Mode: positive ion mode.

{"spectrum_id": 1, "pepmass": 368.1894, "data": [[79.0544, 0.04, "C6H7+"], [86.0057, 0.02, "C3H4NS+"], [88.0232, 0.02], [93.0693, 0.04, "C7H9+"], [95.0847, 0.01, "C7H11+"], [102.0540, 0.01, "C4H8NO2+"], [107.0852, 0.02, "C8H11+"], [116.0707, 0.03, "C5H10NO2+"], [117.0697, 0.03, "C9H9+"], [119.0852, 0.04, "C9H11+"], [121.1028, 0.02], [131.0181, 0.03], [131.0839, 0.02], [132.0116, 0.12, "C4H6NO2S+"], [133.0093, 0.01, "C8H5S+"], [133.1017, 0.02], [145.0993, 0.01], [157.1021, 0.03], [161.1321, 0.03, "C12H17+"], [177.0547, 0.02, "C10H9O3+"], [187.1476, 0.04, "C14H19+"], [192.0319, 0.05, "C6H10NO4S+"], [262.1649, 0.05], [308.1681, 0.23, "C17H26NO2S+ loss of C2H4O2"], [309.1693, 0.03], [322.1820, 0.14, "C18H28NO2S+ loss of CH2O2"], [353.2447, 0.02], [368.1888, 1.00, "precursor"]]}
Interpretation: Ion C19H30NO4S+, likely [M+H]+ of C19H29NO4S; structure open. Confidence 0.86. Observed at 3.2 min.

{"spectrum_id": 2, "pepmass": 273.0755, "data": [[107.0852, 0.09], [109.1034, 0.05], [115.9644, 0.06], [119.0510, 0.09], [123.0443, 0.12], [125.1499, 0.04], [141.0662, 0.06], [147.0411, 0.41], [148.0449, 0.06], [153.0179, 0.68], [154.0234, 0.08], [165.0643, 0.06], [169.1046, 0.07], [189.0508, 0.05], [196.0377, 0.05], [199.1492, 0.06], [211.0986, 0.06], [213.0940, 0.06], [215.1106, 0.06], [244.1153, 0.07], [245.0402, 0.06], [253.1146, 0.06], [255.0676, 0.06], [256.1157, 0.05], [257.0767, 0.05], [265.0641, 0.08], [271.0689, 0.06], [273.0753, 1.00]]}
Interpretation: Composition C15H13O5+; not identified further. Observed at 3.2 min.

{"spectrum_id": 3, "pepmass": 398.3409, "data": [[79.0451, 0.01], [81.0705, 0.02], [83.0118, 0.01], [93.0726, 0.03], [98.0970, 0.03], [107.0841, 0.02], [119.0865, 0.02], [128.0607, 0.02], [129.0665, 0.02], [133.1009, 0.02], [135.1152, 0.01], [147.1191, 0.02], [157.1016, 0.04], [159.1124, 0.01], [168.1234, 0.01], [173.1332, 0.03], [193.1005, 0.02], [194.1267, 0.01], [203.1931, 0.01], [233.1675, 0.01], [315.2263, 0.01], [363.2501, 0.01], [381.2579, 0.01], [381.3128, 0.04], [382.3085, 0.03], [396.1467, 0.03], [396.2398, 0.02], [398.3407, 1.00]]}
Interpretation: Tentatively Solanidine, CC1CCC2C(C)C3C(CC4C5CC=C6CC(O)CCC6(C)C5CCC43C)N2C1 (C27H43NO, [M+H]+). Observed at 3.3 min.

{"spectrum_id": 4, "pepmass": 325.1615, "data": [[79.0554, 0.02], [81.0695, 0.15, "C6H9+"], [83.0120, 0.04, "C4H3O2+"], [93.0721, 0.01], [116.0678, 0.01], [123.0664, 0.01], [123.1165, 0.24, "C9H15+"], [124.1223, 0.03], [162.9802, 0.01], [163.1446, 0.01], [183.1405, 0.03], [187.1441, 0.01], [205.1185, 0.02, "C11H18NaO2+"], [207.0956, 0.02], [224.1652, 0.02], [227.1766, 0.01], [243.1635, 0.03], [249.2534, 0.02], [258.3194, 0.01], [263.1310, 0.02], [263.1611, 0.12, "C14H24NaO3+ loss of CH2O3"], [264.1676, 0.07], [265.1395, 0.29, "C13H22NaO4+ loss of C2H4O2"], [266.1378, 0.03], [307.2271, 0.03], [308.6964, 0.02], [323.1806, 0.35], [325.1600, 1.00, "precursor"]]}
Interpretation: Ion C15H26NaO6+, likely [M+Na]+ of C15H26O6; structure open. Confidence 0.96. Observed at 3.4 min.
Candidates for C15H26O6 [M+Na]+, with the chance of each: 8% 2,2-bis(acetyloxymethyl)heptyl acetate, CCCCCC(COC(C)=O)(COC(C)=O)COC(C)=O | 8% (3,6-diacetyloxy-2,4-dimethylheptyl) acetate, CC(=O)OCC(C)C(OC(C)=O)C(C)CC(C)OC(C)=O | 84% other

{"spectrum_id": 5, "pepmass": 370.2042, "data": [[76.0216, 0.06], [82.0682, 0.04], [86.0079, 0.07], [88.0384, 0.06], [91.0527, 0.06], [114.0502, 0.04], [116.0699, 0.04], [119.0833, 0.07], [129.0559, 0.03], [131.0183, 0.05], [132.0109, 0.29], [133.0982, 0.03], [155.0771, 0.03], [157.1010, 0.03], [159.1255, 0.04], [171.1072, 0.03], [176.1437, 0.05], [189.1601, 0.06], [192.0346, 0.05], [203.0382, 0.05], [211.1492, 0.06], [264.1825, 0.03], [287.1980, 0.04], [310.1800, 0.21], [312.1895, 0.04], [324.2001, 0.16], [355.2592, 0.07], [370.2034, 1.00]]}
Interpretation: Best ion formula, uncertain: C19H32NO4S+. A better scan would help confirm this. Observed at 3.4 min.

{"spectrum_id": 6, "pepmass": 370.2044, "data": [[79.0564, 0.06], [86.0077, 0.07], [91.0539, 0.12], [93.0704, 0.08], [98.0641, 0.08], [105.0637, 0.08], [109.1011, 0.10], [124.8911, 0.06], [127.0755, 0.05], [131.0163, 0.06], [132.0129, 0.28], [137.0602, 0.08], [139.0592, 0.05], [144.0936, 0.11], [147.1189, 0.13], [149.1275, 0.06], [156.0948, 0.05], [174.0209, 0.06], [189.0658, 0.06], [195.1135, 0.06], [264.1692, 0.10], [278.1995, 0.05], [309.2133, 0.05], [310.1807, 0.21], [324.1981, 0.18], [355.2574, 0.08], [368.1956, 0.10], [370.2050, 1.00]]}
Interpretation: Best ion formula, uncertain: C19H32NO4S+. A better scan would help confirm this. Observed at 3.4 min.

{"spectrum_id": 7, "pepmass": 325.1615, "data": [[81.0702, 0.09, "C6H9+"], [83.0099, 0.03, "C2H4NaO2+"], [123.1163, 0.23, "C9H15+"], [124.1199, 0.02], [125.0967, 0.01], [181.1590, 0.01], [183.1367, 0.03, "C11H19O2+"], [205.1195, 0.01, "C11H18NaO2+"], [243.1559, 0.02, "C11H24NaO4+ loss of C4H2O2"], [263.1611, 0.06, "C14H24NaO3+ loss of CH2O3"], [264.1650, 0.03], [265.1398, 0.23, "C13H22NaO4+ loss of C2H4O2"], [266.1451, 0.02], [323.1828, 0.24], [323.2591, 0.01], [325.1616, 1.00, "precursor"]]}
Interpretation: Ion C15H26NaO6+, likely [M+Na]+ of C15H26O6; structure open. Confidence 0.99. Observed at 3.4 min.
Candidates for C15H26O6 [M+Na]+, with the chance of each: 8% 2,2-bis(acetyloxymethyl)heptyl acetate, CCCCCC(COC(C)=O)(COC(C)=O)COC(C)=O | 8% (3,6-diacetyloxy-2,4-dimethylheptyl) acetate, CC(=O)OCC(C)C(OC(C)=O)C(C)CC(C)OC(C)=O | 84% other

{"spectrum_id": 8, "pepmass": 325.1617, "data": [[81.0706, 0.10], [83.0083, 0.01], [85.0671, 0.01], [107.0473, 0.02, "C5H8NaO+"], [123.1166, 0.37, "C9H15+"], [205.1151, 0.01], [243.1557, 0.03, "C11H24NaO4+ loss of C4H2O2"], [263.1622, 0.12], [264.1624, 0.02], [265.1401, 0.20, "C13H22NaO4+ loss of C2H4O2"], [266.1451, 0.03], [289.2151, 0.01], [307.2245, 0.02], [323.1823, 0.32], [325.1621, 1.00, "precursor"]]}
Interpretation: Best ion formula, uncertain: C15H26NaO6+. A better scan would help confirm this. Confidence 0.78. Observed at 3.4 min.

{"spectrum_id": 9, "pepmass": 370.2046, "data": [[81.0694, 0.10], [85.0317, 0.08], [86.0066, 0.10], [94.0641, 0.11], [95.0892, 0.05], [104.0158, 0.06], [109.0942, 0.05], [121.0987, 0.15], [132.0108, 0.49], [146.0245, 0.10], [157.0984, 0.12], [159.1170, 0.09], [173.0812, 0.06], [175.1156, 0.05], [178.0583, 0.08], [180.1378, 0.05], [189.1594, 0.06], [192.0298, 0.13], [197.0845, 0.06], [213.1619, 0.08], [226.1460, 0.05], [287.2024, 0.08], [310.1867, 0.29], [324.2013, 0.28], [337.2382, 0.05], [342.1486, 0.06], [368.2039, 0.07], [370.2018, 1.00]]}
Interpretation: Best ion formula, uncertain: C19H32NO4S+. A better scan would help confirm this. Observed at 3.4 min.

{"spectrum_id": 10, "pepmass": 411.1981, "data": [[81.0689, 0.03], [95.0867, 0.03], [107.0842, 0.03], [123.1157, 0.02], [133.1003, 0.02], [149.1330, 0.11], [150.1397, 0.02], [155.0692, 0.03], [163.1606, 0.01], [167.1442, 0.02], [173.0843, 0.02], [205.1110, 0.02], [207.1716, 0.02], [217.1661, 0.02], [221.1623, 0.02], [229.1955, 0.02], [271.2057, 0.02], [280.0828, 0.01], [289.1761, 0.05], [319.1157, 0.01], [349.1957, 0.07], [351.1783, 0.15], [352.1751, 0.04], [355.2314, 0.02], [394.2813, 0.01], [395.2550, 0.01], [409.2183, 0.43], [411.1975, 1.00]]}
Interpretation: Ion C19H32NaO8+, likely [M+Na]+ of C19H32O8; structure open. Observed at 3.4 min.

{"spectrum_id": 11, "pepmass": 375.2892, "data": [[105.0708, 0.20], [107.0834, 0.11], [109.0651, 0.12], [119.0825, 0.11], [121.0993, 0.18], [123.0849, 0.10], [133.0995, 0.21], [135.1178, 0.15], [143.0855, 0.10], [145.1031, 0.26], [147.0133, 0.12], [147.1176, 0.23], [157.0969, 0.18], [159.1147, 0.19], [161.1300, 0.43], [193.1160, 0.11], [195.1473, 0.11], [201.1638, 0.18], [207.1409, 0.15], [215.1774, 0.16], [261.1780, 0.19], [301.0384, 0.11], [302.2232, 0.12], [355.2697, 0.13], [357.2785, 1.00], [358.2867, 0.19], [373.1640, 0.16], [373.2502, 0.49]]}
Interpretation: Composition C24H39O3+; not identified further. Much of the strong signal is not assigned to this ion. Observed at 3.5 min.

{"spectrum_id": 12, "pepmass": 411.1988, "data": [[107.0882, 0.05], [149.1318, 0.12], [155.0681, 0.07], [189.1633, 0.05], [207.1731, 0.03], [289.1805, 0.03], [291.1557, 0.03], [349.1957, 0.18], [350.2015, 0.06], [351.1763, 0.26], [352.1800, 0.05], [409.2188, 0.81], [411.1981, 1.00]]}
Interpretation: Composition C19H32NaO8+; not identified further. A better scan would help confirm this. Observed at 3.5 min.

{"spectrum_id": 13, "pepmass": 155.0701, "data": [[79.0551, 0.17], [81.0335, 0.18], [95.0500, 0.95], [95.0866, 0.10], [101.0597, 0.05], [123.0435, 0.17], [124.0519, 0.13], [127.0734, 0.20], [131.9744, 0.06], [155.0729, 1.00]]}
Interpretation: Mass differences fit CH4O to 123.0435. By mass alone: 123.0435 C7H7O2+, 101.0597 C5H9O2+, 81.0335 C5H5O+. Observed at 3.5 min.

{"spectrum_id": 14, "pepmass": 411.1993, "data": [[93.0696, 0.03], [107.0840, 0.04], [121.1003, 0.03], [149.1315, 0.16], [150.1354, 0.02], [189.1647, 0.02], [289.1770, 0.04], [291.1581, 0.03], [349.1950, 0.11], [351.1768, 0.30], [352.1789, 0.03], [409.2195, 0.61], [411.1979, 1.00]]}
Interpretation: Composition C19H32NaO8+; not identified further. A better scan would help confirm this. Observed at 3.5 min.

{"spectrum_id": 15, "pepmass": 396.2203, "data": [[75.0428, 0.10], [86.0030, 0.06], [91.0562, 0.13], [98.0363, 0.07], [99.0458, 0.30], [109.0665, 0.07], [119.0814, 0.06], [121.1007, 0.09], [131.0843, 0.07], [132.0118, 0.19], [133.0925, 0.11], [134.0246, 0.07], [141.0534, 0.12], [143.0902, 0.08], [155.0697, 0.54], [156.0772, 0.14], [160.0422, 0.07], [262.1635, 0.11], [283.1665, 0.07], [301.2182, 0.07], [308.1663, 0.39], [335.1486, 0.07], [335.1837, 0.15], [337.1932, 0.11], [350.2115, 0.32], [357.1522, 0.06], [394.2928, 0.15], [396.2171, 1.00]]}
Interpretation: By mass alone: 155.0697 C8H11O3+, 131.0843 C10H11+, 121.1007 C9H13+, 119.0814 C4H11N2O2+. Observed at 3.5 min.

{"spectrum_id": 16, "pepmass": 391.2848, "data": [[93.0698, 0.13, "C7H9+"], [107.0842, 0.15, "C8H11+"], [109.0992, 0.06], [119.0857, 0.13, "C9H11+"], [121.1006, 0.13, "C9H13+"], [131.0851, 0.12, "C10H11+"], [133.1018, 0.09], [135.1170, 0.09, "C10H15+"], [143.0850, 0.07, "C11H11+"], [145.1004, 0.09, "C11H13+"], [147.1157, 0.17, "C11H15+"], [149.1320, 0.42, "C11H17+"], [159.1163, 0.10, "C12H15+"], [161.1315, 0.07, "C12H17+"], [171.1175, 0.07], [185.1311, 0.08, "C14H17+"], [199.1470, 0.14, "C15H19+"], [211.1469, 0.06, "C16H19+"], [213.1636, 0.08, "C16H21+"], [227.1810, 0.07], [327.2682, 0.11, "C23H35O+ loss of CH2O2 + H2O"], [337.2518, 0.46, "C24H33O+ loss of 3 H2O"], [338.2565, 0.11], [355.2626, 1.00, "C24H35O2+ loss of 2 H2O"], [356.2644, 0.23], [373.2745, 0.46], [374.2774, 0.07], [389.2690, 0.06]]}
Interpretation: Tentatively 12-Ketolithocholic acid, CC(CCC(=O)O)C1CCC2C3CCC4CC(O)CCC4(C)C3CC(=O)C12C (C24H38O4, [M+H]+). Likely class: Steroids and steroid derivatives. Confidence 0.57. Observed at 3.5 min.
Candidates for C24H38O4 [M+H]+, with the chance of each: 57% 12-Ketolithocholic acid, CC(CCC(=O)O)C1CCC2C3CCC4CC(O)CCC4(C)C3CC(=O)C12C | 7% CC(CCC(=O)O)C1CCC2C3CCC4CCCCC4(C)C3C(=O)C(O)C12C | 4% 3beta-Hydroxy-11-oxo-5beta-cholan-24-oic Acid, CC(CCC(=O)O)C1CCC2C3CCC4CC(O)CCC4(C)C3C(=O)CC12C | 4% 3a,7k-chenodeoxy-cholic-acid, CC(CCC(=O)O)C1CCC2C3C(=O)CC4CC(O)CCC4(C)C3CCC12C | 4% 7beta-Hydroxy-12-oxo-5beta-cholan-24-oic Acid, CC(CCC(=O)O)C1CCC2C3C(O)CC4CCCCC4(C)C3CC(=O)C12C | 24% other

{"spectrum_id": 17, "pepmass": 329.1953, "data": [[79.0546, 0.19, "C6H7+"], [86.0973, 0.03], [91.0527, 0.04], [93.0701, 0.17, "C7H9+"], [95.0855, 0.04], [107.0850, 0.27, "C8H11+"], [121.0994, 0.10], [122.1039, 0.05], [149.1313, 1.00, "C11H17+"], [150.1361, 0.18], [167.1407, 0.05], [209.1496, 0.03], [327.2727, 0.03]]}
Interpretation: Ion C17H29O6+, likely [M+H]+ of C17H28O6; structure open. A better scan would help confirm this. Confidence 0.88. Observed at 3.5 min.

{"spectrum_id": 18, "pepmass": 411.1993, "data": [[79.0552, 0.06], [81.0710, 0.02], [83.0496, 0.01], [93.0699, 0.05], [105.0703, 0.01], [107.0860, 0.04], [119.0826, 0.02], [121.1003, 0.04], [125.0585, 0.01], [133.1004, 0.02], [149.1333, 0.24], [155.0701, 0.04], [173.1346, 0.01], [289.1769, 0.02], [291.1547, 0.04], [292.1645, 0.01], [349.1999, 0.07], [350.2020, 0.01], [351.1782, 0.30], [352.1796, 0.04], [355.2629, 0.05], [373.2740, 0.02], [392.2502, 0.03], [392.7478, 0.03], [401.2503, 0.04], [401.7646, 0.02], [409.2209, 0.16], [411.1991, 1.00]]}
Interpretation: Composition C19H32NaO8+; not identified further. A better scan would help confirm this. Observed at 3.5 min.

{"spectrum_id": 19, "pepmass": 329.1959, "data": [[79.0546, 0.29, "C6H7+"], [81.0701, 0.10, "C6H9+"], [93.0691, 0.33, "C7H9+"], [95.0518, 0.05], [107.0859, 0.36, "C8H11+"], [108.0870, 0.04], [120.1006, 0.03], [121.1002, 0.27, "C9H13+"], [123.0471, 0.04], [125.1035, 0.03], [133.0905, 0.04], [147.1154, 0.05, "C11H15+"], [149.1052, 0.05], [149.1322, 1.00, "C11H17+"], [150.1370, 0.15], [169.1027, 0.03], [179.0409, 0.03], [207.1732, 0.03], [243.1412, 0.04], [283.1683, 0.04], [309.2568, 0.04], [327.2706, 0.04]]}
Interpretation: Ion C17H29O6+, likely [M+H]+ of C17H28O6; structure open. A better scan would help confirm this. Confidence 0.88. Observed at 3.5 min.

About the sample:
Organism or sample type: Homo sapiens
Mass spectrometer: maXis
Study design: Stool or swab samples from American Gut Project participants were compared by dietary plant diversity: people eating more than 30 types of plants per week versus fewer than 10. Untargeted LC-MS data were processed with MZmine for feature-based molecular networking.
Treatment: diet with fewer than 10 types of plants
Method: maXis QTOF LC-MS
Data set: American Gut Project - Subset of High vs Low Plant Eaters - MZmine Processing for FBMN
